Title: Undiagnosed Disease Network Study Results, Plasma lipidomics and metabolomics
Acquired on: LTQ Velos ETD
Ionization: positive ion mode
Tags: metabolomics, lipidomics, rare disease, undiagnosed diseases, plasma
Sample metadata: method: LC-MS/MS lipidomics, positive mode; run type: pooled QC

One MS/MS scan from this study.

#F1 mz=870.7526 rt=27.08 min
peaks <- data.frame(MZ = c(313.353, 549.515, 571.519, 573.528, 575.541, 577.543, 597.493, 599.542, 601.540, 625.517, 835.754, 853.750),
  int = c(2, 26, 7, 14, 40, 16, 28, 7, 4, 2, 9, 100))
Tentative composition C55H100NO6+.
Assigned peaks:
- 853.750 C55H99NO5+•
- 575.541 C38H71O3+
